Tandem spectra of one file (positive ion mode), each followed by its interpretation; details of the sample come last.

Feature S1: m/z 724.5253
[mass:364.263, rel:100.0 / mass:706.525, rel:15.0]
Ion formula probably C41H75NO7P+. (p = 0.75). Retention 1196 s.
Peaks:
  364.263 C25H34NO+

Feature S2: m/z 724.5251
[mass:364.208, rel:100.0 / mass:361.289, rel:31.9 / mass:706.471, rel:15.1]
Ion formula probably C41H75NO7P+. A better scan would help confirm this. Retention 1204 s.

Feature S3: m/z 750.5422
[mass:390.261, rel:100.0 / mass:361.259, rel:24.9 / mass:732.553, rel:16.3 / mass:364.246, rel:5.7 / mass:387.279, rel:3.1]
Ion formula probably C43H77NO7P+. A better scan would help confirm this. Retention 1216 s.

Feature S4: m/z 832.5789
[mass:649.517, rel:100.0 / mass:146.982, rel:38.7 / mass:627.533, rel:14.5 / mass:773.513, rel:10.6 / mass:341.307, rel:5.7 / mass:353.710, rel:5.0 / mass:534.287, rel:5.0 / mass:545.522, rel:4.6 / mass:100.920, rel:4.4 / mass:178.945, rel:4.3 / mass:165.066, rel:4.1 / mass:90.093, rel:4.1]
Composition C46H84NNaO8P+; not identified further. (p = 0.91). Retention 1226 s.
Peaks:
  146.982 C2H5NaO4P+

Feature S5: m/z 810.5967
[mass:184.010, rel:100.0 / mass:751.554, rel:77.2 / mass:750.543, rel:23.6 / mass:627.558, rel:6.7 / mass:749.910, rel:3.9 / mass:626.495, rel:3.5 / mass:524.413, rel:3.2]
Composition C46H85NO8P+; not identified further. A better scan would help confirm this. Retention 1239 s.

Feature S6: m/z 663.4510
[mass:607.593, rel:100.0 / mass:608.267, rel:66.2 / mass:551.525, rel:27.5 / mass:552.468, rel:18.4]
Composition C42H64O4P+; not identified further. A better scan would help confirm this. Some main peaks are unassigned, so the spectrum may be mixed. Retention 1253 s.

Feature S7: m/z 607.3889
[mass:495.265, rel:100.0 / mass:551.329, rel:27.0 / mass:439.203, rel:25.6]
C38H56O4P+; most likely C38H55O4P as [M+H]+. No structure assigned. (p = 0.88). Retention 1254 s.
Structure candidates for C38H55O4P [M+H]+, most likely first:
  CC(C)(C)c1ccc(OP(=O)(Oc2ccc(C(C)(C)C)cc2C(C)(C)C)Oc2ccc(C(C)(C)C)cc2C(C)(C)C)cc1 (in silico), p=0.16
  (2-tert-butylphenyl) bis(2,4-ditert-butylphenyl) phosphate, CC(C)(C)c1ccc(OP(=O)(Oc2ccccc2C(C)(C)C)Oc2ccc(C(C)(C)C)cc2C(C)(C)C)c(C(C)(C)C)c1, p=0.04
  other, p=0.80
Peaks:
  551.329 C34H48O4P+
  495.265 C30H40O4P+
  439.203 C26H32O4P+

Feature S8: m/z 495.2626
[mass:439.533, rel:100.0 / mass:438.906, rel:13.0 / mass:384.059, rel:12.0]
Composition C30H40O4P+; not identified further. A better scan would help confirm this. Some main peaks are unassigned, so the spectrum may be mixed. Retention 1261 s.

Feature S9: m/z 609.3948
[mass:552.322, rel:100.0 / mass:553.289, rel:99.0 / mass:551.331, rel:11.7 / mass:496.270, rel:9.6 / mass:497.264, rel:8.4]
Ion formula probably C38H56O4P+. What was isolated is the M+2 isotope of that ion. Retention 1261 s.

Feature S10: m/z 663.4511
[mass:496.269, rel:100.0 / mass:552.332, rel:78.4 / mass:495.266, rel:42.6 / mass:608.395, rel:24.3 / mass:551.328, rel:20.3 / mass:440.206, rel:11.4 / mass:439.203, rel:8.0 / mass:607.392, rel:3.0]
[M+H]+ of C42H63O4P, probably Tris(2,4-di-tert-butylphenyl)phosphate, CC(C)(C)c1ccc(OP(=O)(Oc2ccc(C(C)(C)C)cc2C(C)(C)C)Oc2ccc(C(C)(C)C)cc2C(C)(C)C)c(C(C)(C)C)c1. Retention 1262 s.

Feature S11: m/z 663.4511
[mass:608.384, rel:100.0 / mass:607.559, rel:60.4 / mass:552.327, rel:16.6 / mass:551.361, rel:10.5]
Composition C42H64O4P+; not identified further. A better scan would help confirm this. Some main peaks are unassigned, so the spectrum may be mixed. Retention 1263 s.

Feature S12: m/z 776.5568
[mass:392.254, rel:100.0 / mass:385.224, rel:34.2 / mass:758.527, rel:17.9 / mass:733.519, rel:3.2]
A weak lead: PE 40:5, C45H80NO8P, [M+H-H2O]+. A better scan would help confirm this. (p = 0.68). Retention 1285 s.
Peaks:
  758.527 C45H75O7P+•
  392.254 C19H39NO5P+

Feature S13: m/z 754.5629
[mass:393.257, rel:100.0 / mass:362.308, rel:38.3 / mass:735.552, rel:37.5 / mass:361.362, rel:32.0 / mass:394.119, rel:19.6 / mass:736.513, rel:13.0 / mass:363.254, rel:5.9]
Ion formula probably C43H79NO7P+. What was isolated is the M+2 isotope of that ion. (p = 0.65). Retention 1300 s.

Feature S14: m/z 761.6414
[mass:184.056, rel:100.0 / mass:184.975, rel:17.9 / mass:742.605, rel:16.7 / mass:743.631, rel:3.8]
Ion formula probably C43H88N2O6P+. What was isolated is the M+2 isotope of that ion. Retention 1310 s.

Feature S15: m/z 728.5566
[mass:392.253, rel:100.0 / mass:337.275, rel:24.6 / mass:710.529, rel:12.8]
Ion formula probably C41H79NO7P+. A better scan would help confirm this. Retention 1314 s.

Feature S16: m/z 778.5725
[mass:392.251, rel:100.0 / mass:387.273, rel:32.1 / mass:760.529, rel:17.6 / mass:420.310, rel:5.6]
A weak lead: PE 40:4, C45H82NO8P, [M+H-H2O]+. (p = 0.59). Retention 1332 s.
Peaks:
  420.310 C25H42NO4+

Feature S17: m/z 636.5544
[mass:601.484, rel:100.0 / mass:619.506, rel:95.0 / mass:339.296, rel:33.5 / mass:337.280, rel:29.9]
Composition C39H74NO5+; not identified further. Some main peaks are unassigned, so the spectrum may be mixed. Retention 1335 s.

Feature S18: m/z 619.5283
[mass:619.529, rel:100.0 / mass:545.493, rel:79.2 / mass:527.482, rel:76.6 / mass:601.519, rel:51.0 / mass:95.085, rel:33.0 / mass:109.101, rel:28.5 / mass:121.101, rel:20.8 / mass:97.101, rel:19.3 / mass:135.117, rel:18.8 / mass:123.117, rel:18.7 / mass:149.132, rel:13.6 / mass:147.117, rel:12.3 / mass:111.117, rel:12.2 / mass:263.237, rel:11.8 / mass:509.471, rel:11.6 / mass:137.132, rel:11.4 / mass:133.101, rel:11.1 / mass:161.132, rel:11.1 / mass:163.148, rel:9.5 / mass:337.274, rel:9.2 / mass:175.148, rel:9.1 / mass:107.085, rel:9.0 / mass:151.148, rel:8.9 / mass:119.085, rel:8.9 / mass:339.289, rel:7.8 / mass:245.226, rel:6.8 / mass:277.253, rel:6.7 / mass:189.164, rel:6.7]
C39H71O5+; most likely C39H70O5 as [M+H]+. No structure assigned. (p = 0.85). Retention 1340 s.
Peaks:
  619.529 C39H71O5+ precursor
  601.519 C39H69O4+
  545.493 C36H65O3+
  527.482 C36H63O2+
  509.471 C36H61O+
  339.289 C21H39O3+
  337.274 C21H37O3+
  277.253 C19H33O+
  263.237 C18H31O+
  245.226 C18H29+
  189.164 C14H21+
  175.148 C13H19+
  163.148 C12H19+
  161.132 C12H17+
  151.148 C11H19+
  149.132 C11H17+
  147.117 C11H15+
  137.132 C10H17+
  135.117 C10H15+
  133.101 C10H13+
  123.117 C9H15+
  121.101 C9H13+
  119.085 C9H11+
  111.117 C8H15+
  109.101 C8H13+
  107.085 C8H11+
  97.101 C7H13+
  95.085 C7H11+

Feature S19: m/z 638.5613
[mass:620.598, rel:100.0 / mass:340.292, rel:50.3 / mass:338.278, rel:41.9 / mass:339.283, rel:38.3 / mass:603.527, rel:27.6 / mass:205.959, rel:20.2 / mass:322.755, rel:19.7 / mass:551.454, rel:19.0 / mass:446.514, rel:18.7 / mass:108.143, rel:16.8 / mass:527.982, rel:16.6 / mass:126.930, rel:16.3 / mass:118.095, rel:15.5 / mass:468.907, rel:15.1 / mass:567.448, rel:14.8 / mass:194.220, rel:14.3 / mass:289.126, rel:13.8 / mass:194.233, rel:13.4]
Likely inorganic or metal-containing ion. A better scan would help confirm this. (p = 0.78). Retention 1341 s.

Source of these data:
Sample origin: Homo sapiens
Study design: Plasma lipidomics of two patient cohorts sampled before and one hour after an intervention: exercise treadmill testing or a planned myocardial infarction. Each patient serves as their own control.
This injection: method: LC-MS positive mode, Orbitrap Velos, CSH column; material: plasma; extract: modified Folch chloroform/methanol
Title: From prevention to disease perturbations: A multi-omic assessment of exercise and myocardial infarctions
